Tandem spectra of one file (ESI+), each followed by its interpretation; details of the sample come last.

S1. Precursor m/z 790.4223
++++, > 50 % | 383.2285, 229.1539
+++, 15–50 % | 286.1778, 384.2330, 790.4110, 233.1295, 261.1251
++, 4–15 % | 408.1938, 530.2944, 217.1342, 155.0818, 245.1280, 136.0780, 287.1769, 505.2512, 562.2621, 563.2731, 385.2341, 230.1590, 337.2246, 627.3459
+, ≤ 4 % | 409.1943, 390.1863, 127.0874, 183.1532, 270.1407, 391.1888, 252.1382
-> Tentatively CCC(C)C(NC(=O)C1CCCN1C(=O)CNC(=O)C1CCCN1C(=O)C(Cc1ccccc1)NC(=O)C1CCCN1C(=O)C(N)Cc1ccc(O)cc1)C(=O)O or a related isomer (C41H55N7O9, [M+H]+). This scan alone may not settle the call. Retention time: 177 s.
Possible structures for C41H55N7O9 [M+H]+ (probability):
  CCC(C)C(NC(=O)C1CCCN1C(=O)CNC(=O)C1CCCN1C(=O)C(Cc1ccccc1)NC(=O)C1CCCN1C(=O)C(N)Cc1ccc(O)cc1)C(=O)O: 0.63
  none of these: 0.37
Annotated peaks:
  155.0818 = C7H11N2O2+
  217.1342 = C13H17N2O+
  229.1539 = C11H21N2O3+
  233.1295 = C13H17N2O2+
  245.1280 = C14H17N2O2+
  790.4110 = C41H56N7O9+ precursor

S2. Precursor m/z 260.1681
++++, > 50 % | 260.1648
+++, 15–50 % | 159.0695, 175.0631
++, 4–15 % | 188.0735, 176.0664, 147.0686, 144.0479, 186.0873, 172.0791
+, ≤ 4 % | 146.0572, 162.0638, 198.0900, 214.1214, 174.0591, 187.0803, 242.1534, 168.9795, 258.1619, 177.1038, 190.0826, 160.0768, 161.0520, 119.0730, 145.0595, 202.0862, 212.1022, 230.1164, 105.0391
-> Reads as calcium adduct ion (CaC15H26N+). Retention time: 178 s.

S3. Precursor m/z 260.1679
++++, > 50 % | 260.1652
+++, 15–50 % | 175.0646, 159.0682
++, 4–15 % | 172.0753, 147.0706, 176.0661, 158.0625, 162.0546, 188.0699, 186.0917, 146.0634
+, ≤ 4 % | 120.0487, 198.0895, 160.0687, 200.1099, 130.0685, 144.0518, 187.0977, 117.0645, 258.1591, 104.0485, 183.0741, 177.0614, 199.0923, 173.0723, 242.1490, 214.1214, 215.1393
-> Reads as calcium adduct ion (CaC15H26N+). Retention time: 181 s.

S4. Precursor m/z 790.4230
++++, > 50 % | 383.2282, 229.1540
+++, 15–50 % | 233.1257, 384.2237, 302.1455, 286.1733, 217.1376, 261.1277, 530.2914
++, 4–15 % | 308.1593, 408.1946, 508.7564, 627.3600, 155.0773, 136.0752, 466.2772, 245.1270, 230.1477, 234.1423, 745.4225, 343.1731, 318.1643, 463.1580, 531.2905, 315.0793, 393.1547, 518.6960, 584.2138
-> Tentatively CCC(C)C(NC(=O)C1CCCN1C(=O)CNC(=O)C1CCCN1C(=O)C(Cc1ccccc1)NC(=O)C1CCCN1C(=O)C(N)Cc1ccc(O)cc1)C(=O)O or a related isomer (C41H55N7O9, [M+H]+). This scan alone may not settle the call. Retention time: 184 s.
Possible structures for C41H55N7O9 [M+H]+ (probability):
  CCC(C)C(NC(=O)C1CCCN1C(=O)CNC(=O)C1CCCN1C(=O)C(Cc1ccccc1)NC(=O)C1CCCN1C(=O)C(N)Cc1ccc(O)cc1)C(=O)O: 0.58
  none of these: 0.42
Annotated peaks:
  136.0752 = C8H10NO+
  229.1540 = C11H21N2O3+
  230.1477 = C10H20N3O3+
  234.1423 = C9H20N3O4+
  584.2138 = C26H30N7O9+

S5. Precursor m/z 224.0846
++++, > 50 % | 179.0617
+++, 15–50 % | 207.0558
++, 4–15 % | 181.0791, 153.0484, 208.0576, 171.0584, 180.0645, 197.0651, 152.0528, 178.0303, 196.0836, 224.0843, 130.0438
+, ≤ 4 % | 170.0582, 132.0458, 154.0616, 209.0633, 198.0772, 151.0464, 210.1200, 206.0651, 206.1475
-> Likely phenazine-1-carboxamide, NC(=O)c1cccc2nc3ccccc3nc12 (C13H9N3O, [M+H]+). This scan alone may not settle the call. Retention time: 186 s.
Possible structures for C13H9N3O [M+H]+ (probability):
  phenazine-1-carboxamide, NC(=O)c1cccc2nc3ccccc3nc12: 0.80
  none of these: 0.20
Annotated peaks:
  179.0617 = C12H7N2+ (CH3NO lost)
  207.0558 = C13H7N2O+ (NH3 lost)
  224.0843 = C13H10N3O+ precursor

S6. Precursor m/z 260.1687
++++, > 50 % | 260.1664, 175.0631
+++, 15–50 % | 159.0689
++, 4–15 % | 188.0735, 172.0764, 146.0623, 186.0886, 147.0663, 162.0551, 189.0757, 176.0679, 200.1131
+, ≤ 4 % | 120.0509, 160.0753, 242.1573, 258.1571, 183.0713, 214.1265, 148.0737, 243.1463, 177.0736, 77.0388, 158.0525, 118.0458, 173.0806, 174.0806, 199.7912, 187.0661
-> Reads as calcium adduct ion (CaC15H26N+). Retention time: 188 s.

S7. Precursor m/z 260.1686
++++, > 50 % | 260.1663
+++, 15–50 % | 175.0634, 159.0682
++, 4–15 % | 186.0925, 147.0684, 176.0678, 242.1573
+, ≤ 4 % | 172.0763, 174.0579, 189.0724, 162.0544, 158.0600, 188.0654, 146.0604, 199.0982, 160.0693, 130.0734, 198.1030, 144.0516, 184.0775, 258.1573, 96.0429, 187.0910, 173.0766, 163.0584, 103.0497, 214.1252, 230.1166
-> Reads as calcium adduct ion (CaC15H26N+). Retention time: 190 s.

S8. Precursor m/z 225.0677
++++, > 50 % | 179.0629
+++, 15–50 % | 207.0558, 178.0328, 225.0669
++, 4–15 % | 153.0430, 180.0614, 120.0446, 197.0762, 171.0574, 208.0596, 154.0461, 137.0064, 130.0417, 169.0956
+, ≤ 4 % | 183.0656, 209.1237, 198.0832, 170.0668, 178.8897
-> Best structure, with high confidence: phenazine-1-carboxylic acid, O=C(O)c1cccc2nc3ccccc3nc12 (C13H8N2O2, [M+H]+). Retention time: 190 s.

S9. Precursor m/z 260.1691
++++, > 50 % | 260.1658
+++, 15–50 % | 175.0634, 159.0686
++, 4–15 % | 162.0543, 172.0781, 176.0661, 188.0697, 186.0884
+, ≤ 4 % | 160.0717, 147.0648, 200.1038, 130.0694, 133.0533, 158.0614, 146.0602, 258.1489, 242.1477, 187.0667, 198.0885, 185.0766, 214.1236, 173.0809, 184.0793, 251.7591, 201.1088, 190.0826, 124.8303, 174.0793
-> Reads as calcium adduct ion (CaC15H26N+). Retention time: 192 s.

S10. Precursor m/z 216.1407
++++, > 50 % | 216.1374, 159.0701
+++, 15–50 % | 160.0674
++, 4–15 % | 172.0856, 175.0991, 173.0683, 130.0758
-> Ion formula probably C14H18NO+. Some main peaks are unassigned, so the spectrum may be mixed. Retention time: 194 s.

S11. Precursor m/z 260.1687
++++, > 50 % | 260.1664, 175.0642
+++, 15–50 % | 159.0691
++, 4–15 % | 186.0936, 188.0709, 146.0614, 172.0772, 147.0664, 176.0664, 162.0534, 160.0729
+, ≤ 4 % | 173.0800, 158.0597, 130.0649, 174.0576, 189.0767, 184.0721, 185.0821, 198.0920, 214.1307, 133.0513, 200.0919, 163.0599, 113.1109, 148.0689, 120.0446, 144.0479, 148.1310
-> Reads as calcium adduct ion (CaC15H26N+). Retention time: 198 s.

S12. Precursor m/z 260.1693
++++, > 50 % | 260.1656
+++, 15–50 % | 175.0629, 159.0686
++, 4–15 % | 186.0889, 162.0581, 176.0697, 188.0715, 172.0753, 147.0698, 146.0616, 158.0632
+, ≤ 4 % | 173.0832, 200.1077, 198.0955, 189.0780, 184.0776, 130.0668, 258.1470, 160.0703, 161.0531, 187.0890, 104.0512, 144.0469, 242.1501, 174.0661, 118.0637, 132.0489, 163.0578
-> Reads as calcium adduct ion (CaC15H26N+). Retention time: 200 s.

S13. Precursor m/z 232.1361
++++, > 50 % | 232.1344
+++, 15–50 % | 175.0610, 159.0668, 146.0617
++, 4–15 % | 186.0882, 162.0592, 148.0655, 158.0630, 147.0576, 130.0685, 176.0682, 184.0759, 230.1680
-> Likely formula C14H17NO2 ([M+H]+, ion C14H18NO2+). Likely class: Quinolines and derivatives. This scan alone may not settle the call. Retention time: 205 s.
Possible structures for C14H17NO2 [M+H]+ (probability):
  1-hydroxy-2-pentylquinolin-4-one, CCCCCc1cc(=O)c2ccccc2n1O: 0.45
  none of these: 0.55
Annotated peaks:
  146.0617 = C9H8NO+ (C5H10O lost)
  184.0759 = C12H10NO+ (C2H8O lost)
  232.1344 = C14H18NO2+ precursor

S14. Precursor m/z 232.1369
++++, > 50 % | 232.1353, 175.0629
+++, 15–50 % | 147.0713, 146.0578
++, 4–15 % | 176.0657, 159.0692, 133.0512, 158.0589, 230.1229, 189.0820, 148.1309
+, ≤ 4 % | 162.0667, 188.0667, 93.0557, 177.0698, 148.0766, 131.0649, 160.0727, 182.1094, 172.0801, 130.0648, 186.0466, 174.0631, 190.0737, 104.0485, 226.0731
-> Reads as calcium adduct ion (CaC13H22N+). Retention time: 207 s.

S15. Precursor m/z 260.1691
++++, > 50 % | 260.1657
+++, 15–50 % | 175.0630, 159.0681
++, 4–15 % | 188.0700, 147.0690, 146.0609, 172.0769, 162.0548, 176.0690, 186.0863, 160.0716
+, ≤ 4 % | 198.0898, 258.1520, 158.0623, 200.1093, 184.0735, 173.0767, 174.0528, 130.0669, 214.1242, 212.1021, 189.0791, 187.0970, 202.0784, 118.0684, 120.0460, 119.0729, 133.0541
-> Reads as calcium adduct ion (CaC15H26N+). Retention time: 209 s.

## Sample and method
Source: Pseudomonas aeruginosa
MS platform: microTOF LC
Extract: ethyl acetate/methanol
Strain: PA14
Genotype: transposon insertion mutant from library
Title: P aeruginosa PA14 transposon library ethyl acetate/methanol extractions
